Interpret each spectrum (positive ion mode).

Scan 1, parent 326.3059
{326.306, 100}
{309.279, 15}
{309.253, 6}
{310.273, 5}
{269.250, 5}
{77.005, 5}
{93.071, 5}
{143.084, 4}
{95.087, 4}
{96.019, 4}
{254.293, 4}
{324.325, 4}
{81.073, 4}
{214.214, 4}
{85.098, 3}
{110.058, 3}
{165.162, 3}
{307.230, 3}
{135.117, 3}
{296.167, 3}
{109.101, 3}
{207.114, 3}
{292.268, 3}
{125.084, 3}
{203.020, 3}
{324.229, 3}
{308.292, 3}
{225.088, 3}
The ion is C20H40NO2+. Observed at 6.7 min.

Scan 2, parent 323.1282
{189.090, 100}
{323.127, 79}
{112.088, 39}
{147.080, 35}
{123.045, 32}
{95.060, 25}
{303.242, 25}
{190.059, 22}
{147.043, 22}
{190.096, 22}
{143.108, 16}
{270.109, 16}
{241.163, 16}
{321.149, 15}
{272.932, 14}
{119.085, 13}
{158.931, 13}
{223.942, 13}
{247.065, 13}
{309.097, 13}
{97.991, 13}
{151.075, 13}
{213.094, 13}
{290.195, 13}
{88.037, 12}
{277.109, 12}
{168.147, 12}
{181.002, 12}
Fragments with one fitting formula: 123.045 C7H7O2+, 119.085 C9H11+, 95.060 C5H7N2+. Formula: undetermined. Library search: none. Observed at 5.3 min.

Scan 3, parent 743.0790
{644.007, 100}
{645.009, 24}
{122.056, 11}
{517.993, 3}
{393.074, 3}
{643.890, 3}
Candidate ion formulas, none certain: C19H28N4O25P+, score 0.16. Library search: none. Observed at 0.5 min.

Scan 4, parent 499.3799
{191.179, 100} "C14H23+"
{439.354, 88} "C30H47O2+"
{203.179, 64} "C15H23+"
{440.363, 34} "C30H48O2+•"
{189.165, 29}
{249.183, 23}
{192.182, 20}
{217.195, 18} "C16H25+"
{163.149, 17}
{133.102, 10}
{175.147, 10} "C13H19+"
{119.079, 8}
{121.103, 6}
{137.131, 6}
{393.357, 6}
{394.248, 6}
{326.263, 5}
{145.102, 5} "C11H13+"
{148.144, 5}
{241.219, 5}
{85.066, 5}
{177.166, 5}
{248.919, 5}
{187.144, 5}
{203.154, 4}
{275.182, 4}
{97.101, 4} "C7H13+"
{135.116, 4} "C10H15+"
The ion is C32H51O4+. A better scan would help confirm this. Confidence 0.97. Observed at 7.7 min.

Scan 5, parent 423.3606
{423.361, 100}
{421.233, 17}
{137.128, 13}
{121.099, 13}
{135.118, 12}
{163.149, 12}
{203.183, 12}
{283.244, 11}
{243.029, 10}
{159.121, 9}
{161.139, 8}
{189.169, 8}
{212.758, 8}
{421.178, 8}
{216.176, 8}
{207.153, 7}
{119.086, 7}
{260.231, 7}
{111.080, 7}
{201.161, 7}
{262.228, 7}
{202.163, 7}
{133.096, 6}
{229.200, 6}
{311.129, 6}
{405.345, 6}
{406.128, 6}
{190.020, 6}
Best ion formula, uncertain: C30H47O+. A better scan would help confirm this. Observed at 8.4 min.

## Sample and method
Organism or sample type: Homo sapiens
Instrument: impact
Sample metadata: extract: ethanol-water (9:1); method: C18 reverse phase, ESI positive, Maxis Impact HD; time: day 24; clinical group: healthy; material: feces
Study: Malawi Legume Study
